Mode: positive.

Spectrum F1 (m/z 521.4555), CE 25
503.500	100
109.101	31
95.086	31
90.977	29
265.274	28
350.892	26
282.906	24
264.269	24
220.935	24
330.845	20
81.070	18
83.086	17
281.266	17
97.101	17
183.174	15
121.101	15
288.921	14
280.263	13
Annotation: Fragments with one fitting formula: 121.101 C9H13+, 109.101 C8H13+, 97.101 C7H13+, 95.086 C7H11+, 83.086 C6H11+, 81.070 C6H9+. No formula scored well. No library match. The spectrum may be mixed. It comes off at 22.7 min.

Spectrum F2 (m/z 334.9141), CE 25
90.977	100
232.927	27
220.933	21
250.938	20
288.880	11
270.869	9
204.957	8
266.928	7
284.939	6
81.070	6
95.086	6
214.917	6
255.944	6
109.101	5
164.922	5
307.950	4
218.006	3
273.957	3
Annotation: Likely inorganic or metal-containing ion. The spectrum may be mixed. It comes off at 22.8 min.

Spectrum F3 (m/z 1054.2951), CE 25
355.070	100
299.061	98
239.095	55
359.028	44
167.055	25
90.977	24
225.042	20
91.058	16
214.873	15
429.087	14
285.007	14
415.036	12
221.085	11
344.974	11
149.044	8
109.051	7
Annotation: Likely siloxane background ion. It comes off at 22.7 min.

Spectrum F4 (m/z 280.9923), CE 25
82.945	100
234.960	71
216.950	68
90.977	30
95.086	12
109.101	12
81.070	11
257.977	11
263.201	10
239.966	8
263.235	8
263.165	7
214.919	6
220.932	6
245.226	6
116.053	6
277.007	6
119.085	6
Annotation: No formula scored well. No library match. It comes off at 22.9 min.

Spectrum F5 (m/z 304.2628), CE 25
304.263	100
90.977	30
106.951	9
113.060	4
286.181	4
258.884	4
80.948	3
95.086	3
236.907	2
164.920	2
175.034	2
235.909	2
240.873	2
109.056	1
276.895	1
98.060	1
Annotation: Ion formula probably C20H34NO+. This ion alone may not settle the call. It comes off at 22.8 min.

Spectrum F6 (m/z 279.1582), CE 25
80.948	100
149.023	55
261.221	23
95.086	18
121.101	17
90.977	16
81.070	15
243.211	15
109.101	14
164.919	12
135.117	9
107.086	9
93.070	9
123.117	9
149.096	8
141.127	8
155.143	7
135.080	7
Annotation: Ion formula probably C16H23O4+. The spectrum may be mixed. It comes off at 22.8 min.

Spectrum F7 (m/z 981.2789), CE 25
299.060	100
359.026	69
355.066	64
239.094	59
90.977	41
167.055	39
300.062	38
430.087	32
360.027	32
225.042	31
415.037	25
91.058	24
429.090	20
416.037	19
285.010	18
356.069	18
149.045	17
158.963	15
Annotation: Likely siloxane background ion. It comes off at 22.9 min.

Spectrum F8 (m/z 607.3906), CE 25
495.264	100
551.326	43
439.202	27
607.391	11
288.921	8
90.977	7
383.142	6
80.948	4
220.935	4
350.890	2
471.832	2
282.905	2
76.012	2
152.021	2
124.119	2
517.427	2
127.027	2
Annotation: Likely formula C38H55O4P ([M+H]+, ion C38H56O4P+). It comes off at 22.8 min.

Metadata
Sample origin: Homo sapiens
Instrument: ABI Sciex 6600 TripleTOF
Study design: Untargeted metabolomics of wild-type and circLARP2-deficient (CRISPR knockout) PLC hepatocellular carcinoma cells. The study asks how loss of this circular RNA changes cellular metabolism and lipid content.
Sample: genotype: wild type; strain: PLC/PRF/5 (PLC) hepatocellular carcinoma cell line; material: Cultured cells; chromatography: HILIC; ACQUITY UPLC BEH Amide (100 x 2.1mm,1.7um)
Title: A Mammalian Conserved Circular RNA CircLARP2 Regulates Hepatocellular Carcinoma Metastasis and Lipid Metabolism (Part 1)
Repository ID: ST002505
